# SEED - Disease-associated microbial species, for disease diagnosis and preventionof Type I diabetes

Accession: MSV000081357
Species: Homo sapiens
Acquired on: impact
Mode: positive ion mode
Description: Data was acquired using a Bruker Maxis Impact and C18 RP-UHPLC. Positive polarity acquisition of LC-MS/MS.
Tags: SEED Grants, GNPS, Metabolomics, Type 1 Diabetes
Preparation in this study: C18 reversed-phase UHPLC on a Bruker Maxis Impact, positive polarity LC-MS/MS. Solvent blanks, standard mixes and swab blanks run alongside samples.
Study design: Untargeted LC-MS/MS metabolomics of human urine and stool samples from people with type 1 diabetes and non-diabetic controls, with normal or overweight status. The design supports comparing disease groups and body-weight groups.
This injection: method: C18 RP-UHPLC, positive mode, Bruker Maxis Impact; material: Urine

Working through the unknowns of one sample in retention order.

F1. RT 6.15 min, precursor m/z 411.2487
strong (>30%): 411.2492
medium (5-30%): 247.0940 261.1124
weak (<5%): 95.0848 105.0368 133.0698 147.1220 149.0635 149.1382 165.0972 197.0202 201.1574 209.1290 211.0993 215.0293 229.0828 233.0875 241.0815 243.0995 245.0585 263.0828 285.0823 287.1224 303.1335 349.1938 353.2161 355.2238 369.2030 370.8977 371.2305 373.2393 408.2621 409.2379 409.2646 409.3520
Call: Losses from the precursor: C3H6 to 369.2030. By mass alone: 149.1382 C5H17N4O+. Formula: undetermined. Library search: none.

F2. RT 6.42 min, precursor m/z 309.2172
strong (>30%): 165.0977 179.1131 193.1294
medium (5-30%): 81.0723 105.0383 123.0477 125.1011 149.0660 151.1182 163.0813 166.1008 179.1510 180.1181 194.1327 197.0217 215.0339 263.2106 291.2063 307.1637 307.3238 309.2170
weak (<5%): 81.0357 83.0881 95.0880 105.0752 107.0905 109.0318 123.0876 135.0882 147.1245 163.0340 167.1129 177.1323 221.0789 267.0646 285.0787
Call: Formula candidates: C12H29N4O5+ (score 0.14, explains 59%). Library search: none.

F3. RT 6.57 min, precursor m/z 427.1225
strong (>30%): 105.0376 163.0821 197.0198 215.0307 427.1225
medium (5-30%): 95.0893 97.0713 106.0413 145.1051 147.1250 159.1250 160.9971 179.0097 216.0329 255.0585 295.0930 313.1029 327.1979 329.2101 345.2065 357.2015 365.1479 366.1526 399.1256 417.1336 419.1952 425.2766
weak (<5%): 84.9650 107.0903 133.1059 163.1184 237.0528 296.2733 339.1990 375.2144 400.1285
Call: Losses from the precursor: CO to 399.1256. By mass alone: 147.1250 C5H15N4O+. Formula: undetermined. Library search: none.

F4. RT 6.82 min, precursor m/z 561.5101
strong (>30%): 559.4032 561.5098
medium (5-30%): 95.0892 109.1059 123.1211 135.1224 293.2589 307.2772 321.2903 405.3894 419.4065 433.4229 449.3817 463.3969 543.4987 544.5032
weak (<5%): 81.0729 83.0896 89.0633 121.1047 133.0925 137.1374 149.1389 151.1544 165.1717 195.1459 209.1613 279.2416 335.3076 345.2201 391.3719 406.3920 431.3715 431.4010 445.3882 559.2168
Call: Losses from the precursor: H2O to 543.4987. By mass alone: 149.1389 C5H17N4O+. Formula: undetermined. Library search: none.

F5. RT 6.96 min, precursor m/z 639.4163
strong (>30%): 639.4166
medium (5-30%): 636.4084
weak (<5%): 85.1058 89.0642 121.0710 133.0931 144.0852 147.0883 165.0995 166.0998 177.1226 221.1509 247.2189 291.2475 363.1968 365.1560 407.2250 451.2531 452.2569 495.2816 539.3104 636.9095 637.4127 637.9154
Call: Tentative composition C33H60NaO10+. This ion alone may not settle the call.
